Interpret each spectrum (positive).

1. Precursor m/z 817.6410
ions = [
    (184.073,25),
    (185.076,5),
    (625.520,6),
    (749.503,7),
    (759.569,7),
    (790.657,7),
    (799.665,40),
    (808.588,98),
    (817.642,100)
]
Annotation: Tentative composition C45H90N2O8P+. This ion alone may not settle the call. Some main peaks are unassigned, so the spectrum may be mixed. Elutes at 451 s.

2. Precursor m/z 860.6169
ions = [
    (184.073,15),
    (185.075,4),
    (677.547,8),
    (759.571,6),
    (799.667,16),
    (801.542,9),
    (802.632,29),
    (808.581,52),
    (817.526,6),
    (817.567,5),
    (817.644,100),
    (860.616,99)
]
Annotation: Tentative composition C50H87NO8P+. Elutes at 451 s.

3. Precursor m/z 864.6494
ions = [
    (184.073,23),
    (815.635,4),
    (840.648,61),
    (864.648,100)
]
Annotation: The ion is C50H91NO8P+. Elutes at 454 s.

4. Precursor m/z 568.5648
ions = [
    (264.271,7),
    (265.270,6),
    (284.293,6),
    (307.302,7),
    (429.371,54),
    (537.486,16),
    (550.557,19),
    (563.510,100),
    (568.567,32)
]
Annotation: Tentative composition C36H74NO3+. Some main peaks are unassigned, so the spectrum may be mixed. Elutes at 458 s.

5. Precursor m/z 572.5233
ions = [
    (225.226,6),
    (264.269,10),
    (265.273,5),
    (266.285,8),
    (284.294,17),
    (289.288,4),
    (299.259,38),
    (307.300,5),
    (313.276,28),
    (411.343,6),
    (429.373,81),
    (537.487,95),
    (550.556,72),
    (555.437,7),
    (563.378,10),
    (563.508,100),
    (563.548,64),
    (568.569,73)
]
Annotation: Tentative composition C34H70NO5+. Some main peaks are unassigned, so the spectrum may be mixed. Elutes at 458 s.

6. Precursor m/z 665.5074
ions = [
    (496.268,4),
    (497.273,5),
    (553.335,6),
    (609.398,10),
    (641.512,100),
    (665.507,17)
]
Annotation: Tentative composition C41H70NaO5+. This ion alone may not settle the call. Elutes at 459 s.

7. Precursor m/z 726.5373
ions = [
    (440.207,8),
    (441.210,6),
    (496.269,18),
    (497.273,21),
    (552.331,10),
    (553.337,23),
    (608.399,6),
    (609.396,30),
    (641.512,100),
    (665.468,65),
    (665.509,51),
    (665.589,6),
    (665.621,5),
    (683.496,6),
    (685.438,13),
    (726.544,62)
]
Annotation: Tentative composition C39H78NNaO7P+. This ion alone may not settle the call. Elutes at 459 s.

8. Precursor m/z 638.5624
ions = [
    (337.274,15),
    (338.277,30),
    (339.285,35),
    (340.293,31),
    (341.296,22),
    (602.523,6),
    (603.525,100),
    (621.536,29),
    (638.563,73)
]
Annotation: The ion is C39H74NO5+. Class: Glycerolipids. The selected precursor is its M+2 isotope peak. Elutes at 460 s.

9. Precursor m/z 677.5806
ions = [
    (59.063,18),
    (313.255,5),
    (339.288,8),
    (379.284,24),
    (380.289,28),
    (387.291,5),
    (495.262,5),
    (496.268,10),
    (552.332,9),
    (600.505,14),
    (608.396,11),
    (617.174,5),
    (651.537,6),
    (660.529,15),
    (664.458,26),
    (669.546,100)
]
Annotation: Tentative composition C41H77N2O5+. This ion alone may not settle the call. Elutes at 460 s.

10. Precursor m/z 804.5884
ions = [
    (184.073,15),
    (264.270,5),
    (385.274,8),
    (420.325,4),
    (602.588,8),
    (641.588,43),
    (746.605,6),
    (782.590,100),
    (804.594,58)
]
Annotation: Tentative composition C45H84NNaO7P+. Elutes at 463 s.

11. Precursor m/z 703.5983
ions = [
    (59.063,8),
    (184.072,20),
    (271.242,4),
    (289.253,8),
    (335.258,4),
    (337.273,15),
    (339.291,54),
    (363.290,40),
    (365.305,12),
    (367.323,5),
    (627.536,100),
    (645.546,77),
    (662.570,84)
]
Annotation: Ranked ion formulas (unconfirmed): C43H79N2O5+, score 0.27. Elutes at 468 s.

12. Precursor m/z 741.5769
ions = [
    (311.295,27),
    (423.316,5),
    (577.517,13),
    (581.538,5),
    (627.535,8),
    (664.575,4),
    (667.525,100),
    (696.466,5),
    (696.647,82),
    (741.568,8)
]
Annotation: Tentative composition C45H77N2O6+. This ion alone may not settle the call. Elutes at 474 s.

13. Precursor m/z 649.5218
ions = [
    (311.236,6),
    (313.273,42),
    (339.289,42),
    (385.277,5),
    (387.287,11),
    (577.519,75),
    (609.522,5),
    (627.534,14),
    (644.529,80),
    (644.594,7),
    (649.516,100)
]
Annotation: Reads as inorganic or metal-containing ion. Elutes at 476 s.

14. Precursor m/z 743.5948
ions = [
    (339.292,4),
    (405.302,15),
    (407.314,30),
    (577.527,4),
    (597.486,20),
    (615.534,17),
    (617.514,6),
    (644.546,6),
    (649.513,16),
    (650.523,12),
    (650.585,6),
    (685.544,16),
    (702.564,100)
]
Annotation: Tentative composition C45H79N2O6+. This ion alone may not settle the call. Elutes at 476 s.
Peak assignments: 702.564 C43H76NO6+ (C2H3N lost) | 685.544 C43H73O6+ (C2H6N2 lost) | 650.585 C44H76NO2+ (CH3NO4 lost) | 650.523 C38H70N2O6+• | 649.513 C38H69N2O6+ (C7H10 lost) | 617.514 C39H69O5+ | 577.527 C36H69N2O3+

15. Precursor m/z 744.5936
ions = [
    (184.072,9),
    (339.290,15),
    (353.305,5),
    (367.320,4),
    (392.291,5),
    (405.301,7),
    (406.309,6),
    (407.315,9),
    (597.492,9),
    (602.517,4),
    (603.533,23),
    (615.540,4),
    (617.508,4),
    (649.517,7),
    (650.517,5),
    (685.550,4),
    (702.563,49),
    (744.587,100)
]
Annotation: Tentative composition C42H83NO7P+. This scan alone may not settle the call. Elutes at 476 s.
Peak assignments: 744.587 precursor | 685.550 C40H78O6P+ (C2H5NO lost) | 649.517 C36H74O7P+ (C6H9N lost) | 617.508 C39H70O3P+ | 603.533 C39H71O4+ | 597.492 C39H65O4+ | 407.315 C25H43O4+ | 405.301 C25H41O4+ | 392.291 C20H43NO4P+ | 367.320 C23H43O3+ | 353.305 C22H41O3+ | 339.290 C21H39O3+ | 184.072 C9H12O4+•

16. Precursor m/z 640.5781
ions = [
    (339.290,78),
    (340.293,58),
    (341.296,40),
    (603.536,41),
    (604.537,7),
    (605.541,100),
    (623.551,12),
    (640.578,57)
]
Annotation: The ion is C39H76NO5+. Class: Glycerolipids. The selected precursor is its M+2 isotope peak. Elutes at 481 s.

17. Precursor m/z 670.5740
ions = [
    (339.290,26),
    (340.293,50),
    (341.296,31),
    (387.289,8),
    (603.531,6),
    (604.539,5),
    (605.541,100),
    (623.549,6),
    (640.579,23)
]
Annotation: Tentative composition C43H76NO4+. This scan alone may not settle the call. Elutes at 481 s.
Peak assignments: 605.541 C38H71NO4+• | 387.289 C25H39O3+ | 339.290 C21H39O3+

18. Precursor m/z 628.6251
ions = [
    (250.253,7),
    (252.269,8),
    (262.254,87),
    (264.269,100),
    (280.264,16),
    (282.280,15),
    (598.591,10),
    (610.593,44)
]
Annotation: Ranked ion formulas (unconfirmed): C39H82NO4+, score 0.76. If right, neutral C39H78O4, [M+NH4]+. If C39H82NO4+: peaks explained: 282.280 C18H36NO+, 280.264 C18H34NO+, 264.269 C18H34N+, 262.254 C18H32N+, 252.269 C17H34N+, 250.253 C17H32N+. Elutes at 485 s.

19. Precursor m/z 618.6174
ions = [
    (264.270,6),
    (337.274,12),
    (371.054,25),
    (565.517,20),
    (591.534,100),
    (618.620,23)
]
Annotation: Tentative composition C41H80NO2+. Some main peaks are unassigned, so the spectrum may be mixed. Elutes at 488 s.

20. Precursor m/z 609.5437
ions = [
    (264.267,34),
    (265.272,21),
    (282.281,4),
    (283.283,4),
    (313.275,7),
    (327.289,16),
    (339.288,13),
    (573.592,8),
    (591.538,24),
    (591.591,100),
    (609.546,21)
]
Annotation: Tentative composition C38H73O5+. Some main peaks are unassigned, so the spectrum may be mixed. Elutes at 490 s.

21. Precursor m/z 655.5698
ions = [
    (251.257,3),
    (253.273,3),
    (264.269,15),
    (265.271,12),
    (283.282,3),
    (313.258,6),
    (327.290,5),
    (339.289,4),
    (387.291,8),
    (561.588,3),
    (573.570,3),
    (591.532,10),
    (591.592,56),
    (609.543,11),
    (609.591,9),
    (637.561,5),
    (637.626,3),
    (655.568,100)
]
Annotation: Tentative composition C43H75O4+. This scan alone may not settle the call. Elutes at 490 s.

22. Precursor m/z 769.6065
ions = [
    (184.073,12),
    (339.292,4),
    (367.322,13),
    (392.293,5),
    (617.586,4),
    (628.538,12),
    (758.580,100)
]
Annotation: Tentative composition C47H81N2O6+. This ion alone may not settle the call. Some main peaks are unassigned, so the spectrum may be mixed. Elutes at 491 s.

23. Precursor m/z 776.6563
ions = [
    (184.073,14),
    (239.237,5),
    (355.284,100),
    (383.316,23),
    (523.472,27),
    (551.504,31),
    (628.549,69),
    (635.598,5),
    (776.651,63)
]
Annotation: A weak lead: PC O-36:0, C44H90NO7P, [M+H]+. This scan alone may not settle the call. Elutes at 498 s.
Peak assignments: 776.651 precursor | 635.598 C41H79O4+ | 551.504 C35H67O4+ | 523.472 C33H63O4+ | 383.316 C23H43O4+ | 355.284 C21H39O4+ | 239.237 C16H31O+ | 184.073 C5H15NO4P+

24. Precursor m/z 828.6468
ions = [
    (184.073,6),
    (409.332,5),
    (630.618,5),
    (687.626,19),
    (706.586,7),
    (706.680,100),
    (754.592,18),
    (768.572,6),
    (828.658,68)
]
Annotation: Tentative composition C47H91NO8P+. Elutes at 507 s.
Peak assignments: 828.658 precursor | 687.626 C45H83O4+ | 630.618 C42H80NO2+ | 409.332 C25H45O4+ | 184.073 C5H15NO4P+

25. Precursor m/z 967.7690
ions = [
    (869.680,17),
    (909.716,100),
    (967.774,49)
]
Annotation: Tentative composition C59H103N2O8+. This ion alone may not settle the call. Elutes at 509 s.
Peak assignments: 967.774 precursor | 909.716 C57H97O8+ (C2H6N2 lost) | 869.680 C56H89N2O5+ (C3H14O3 lost)

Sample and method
Species: Rattus norvegicus
Preparation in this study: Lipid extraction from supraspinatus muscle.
Health: rotator cuff tear
Material: supraspinatus muscle
Time: 30 days after surgery
Setting: left shoulder
Study: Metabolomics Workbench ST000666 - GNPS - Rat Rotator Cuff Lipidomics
Keywords: Metabolomics Workbench, ST000666, MS analysis
MassIVE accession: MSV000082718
